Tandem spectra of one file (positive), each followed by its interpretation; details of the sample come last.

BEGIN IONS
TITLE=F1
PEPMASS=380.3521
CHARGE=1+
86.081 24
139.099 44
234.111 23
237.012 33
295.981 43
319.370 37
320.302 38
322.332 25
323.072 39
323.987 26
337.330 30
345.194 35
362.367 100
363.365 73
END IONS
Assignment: Composition C22H47NNaO2+; not identified further. This ion alone may not settle the call. Some main peaks are unassigned, so the spectrum may be mixed. tR 12.7 min.

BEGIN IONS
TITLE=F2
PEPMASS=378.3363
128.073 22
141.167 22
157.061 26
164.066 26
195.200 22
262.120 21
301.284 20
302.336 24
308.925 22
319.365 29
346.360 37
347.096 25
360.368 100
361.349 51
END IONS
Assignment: Composition C22H45NNaO2+; not identified further. This ion alone may not settle the call. Some main peaks are unassigned, so the spectrum may be mixed. tR 12.8 min.

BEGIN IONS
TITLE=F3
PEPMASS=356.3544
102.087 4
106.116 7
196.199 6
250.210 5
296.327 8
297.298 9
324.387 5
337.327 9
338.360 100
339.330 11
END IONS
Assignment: Best ion formula, uncertain: C22H46NO2+. Some main peaks are unassigned, so the spectrum may be mixed. tR 12.8 min.

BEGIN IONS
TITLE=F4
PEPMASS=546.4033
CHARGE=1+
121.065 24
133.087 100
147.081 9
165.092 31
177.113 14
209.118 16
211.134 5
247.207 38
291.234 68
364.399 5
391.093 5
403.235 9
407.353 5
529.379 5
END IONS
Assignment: Tentatively CCCCCCCCCc1ccc(OCCOCCOCCOCCOCCOCCOCCO)cc1 or a related isomer (C29H52O8, [M+NH4]+). Estimated probability 0.51. tR 12.9 min.
Peaks: 121.065 = C8H9O+; 147.081 = C10H11O+; 165.092 = C10H13O2+; 209.118 = C12H17O3+; 211.134 = C12H19O3+; 247.207 = C17H27O+; 291.234 = C19H31O2+; 403.235 = C20H35O8+ loss of C9H21N
Chance of each structure for C29H52O8 [M+NH4]+: CCCCCCCCCc1ccc(OCCOCCOCCOCCOCCOCCOCCO)cc1 21%; CCCCCCC(C)(C)c1ccc(OCCOCCOCCOCCOCCOCCOCCO)cc1 17%; something else 62%

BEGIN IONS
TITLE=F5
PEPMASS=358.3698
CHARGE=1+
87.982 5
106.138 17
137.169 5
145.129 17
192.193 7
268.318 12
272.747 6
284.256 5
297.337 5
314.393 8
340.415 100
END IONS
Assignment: Best ion formula, uncertain: C22H48NO2+. tR 12.9 min.

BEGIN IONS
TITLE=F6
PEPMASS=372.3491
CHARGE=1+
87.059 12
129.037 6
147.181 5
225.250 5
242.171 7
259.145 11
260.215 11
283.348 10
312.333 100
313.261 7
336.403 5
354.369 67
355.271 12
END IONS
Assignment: Best ion formula, uncertain: C22H46NO3+. Some main peaks are unassigned, so the spectrum may be mixed. tR 12.9 min.

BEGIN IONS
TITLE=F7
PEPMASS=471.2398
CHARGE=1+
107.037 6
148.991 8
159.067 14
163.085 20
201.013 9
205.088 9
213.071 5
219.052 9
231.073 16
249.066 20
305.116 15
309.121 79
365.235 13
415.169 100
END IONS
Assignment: Composition C27H35O7+; not identified further. This scan alone may not settle the call. Some main peaks are unassigned, so the spectrum may be mixed. tR 13.2 min.

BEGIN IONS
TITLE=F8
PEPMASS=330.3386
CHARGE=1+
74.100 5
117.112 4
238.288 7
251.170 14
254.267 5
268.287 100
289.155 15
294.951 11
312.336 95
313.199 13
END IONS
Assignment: Best ion formula, uncertain: C20H44NO2+. Some main peaks are unassigned, so the spectrum may be mixed. tR 12.8 min.

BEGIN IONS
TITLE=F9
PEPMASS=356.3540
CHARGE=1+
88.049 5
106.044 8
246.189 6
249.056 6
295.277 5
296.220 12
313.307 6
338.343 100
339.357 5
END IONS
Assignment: C22H46NO2+; most likely C22H45NO2 as [M+H]+. No structure assigned. Estimated probability 0.70. tR 13.3 min.
Peaks: 338.343 = C22H44NO+ loss of H2O

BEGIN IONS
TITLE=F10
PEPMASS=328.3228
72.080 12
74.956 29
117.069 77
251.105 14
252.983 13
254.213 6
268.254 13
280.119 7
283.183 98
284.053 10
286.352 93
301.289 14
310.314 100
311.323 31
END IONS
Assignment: Composition C20H42NO2+; not identified further. Some main peaks are unassigned, so the spectrum may be mixed. tR 12.9 min.

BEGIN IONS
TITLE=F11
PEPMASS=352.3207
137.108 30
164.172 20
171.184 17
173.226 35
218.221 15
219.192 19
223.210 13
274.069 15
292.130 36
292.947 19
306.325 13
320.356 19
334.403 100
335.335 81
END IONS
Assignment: Best ion formula, uncertain: C20H43NNaO2+. This ion alone may not settle the call. Some main peaks are unassigned, so the spectrum may be mixed. tR 12.9 min.

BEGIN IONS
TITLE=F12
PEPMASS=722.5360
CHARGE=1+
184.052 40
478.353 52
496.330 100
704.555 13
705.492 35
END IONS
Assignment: Best ion formula, uncertain: C38H77NO9P+. This scan alone may not settle the call. tR 13.3 min.

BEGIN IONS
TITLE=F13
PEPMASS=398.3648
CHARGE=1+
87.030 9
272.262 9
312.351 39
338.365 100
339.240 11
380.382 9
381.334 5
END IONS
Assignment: Composition C24H48NO3+; not identified further. This scan alone may not settle the call. tR 13.0 min.

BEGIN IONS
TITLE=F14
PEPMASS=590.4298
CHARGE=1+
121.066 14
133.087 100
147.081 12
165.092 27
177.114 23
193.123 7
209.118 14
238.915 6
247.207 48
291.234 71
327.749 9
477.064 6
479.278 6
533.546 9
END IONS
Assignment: Tentatively CCCCCCCCCc1ccc(OCCOCCOCCOCCOCCOCCOCCOCCO)cc1 or a related isomer (C31H56O9, [M+NH4]+). Estimated probability 0.52. tR 12.8 min.
Peaks: 121.066 = C8H9O+; 147.081 = C10H11O+; 165.092 = C10H13O2+; 193.123 = C12H17O2+; 209.118 = C12H17O3+; 247.207 = C17H27O+; 291.234 = C19H31O2+
Chance of each structure for C31H56O9 [M+NH4]+: CCCCCCCCCc1ccc(OCCOCCOCCOCCOCCOCCOCCOCCO)cc1 33%; CCC(C)CCC(CC)c1ccc(OCCOCCOCCOCCOCCOCCOCCOCCO)cc1 4%; CCCCCCC(C)(C)c1ccc(OCCOCCOCCOCCOCCOCCOCCOCCO)cc1 4%; CCCCC(CCCC)c1ccc(OCCOCCOCCOCCOCCOCCOCCOCCO)cc1 3%; something else 56%

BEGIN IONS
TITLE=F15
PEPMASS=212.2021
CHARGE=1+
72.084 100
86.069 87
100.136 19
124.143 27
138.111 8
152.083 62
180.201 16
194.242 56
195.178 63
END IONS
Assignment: Best ion formula, uncertain: C13H26NO+. This scan alone may not settle the call. Some main peaks are unassigned, so the spectrum may be mixed. tR 12.8 min.

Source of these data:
Organism or sample type: Homo sapiens
Acquired on: LTQ Orbitrap Velos
Study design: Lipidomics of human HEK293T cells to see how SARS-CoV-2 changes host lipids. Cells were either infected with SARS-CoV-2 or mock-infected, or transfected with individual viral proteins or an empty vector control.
Time: 48 h
Material: cells
Treatment: viral protein E plasmid
Strain: HEK293T
Title: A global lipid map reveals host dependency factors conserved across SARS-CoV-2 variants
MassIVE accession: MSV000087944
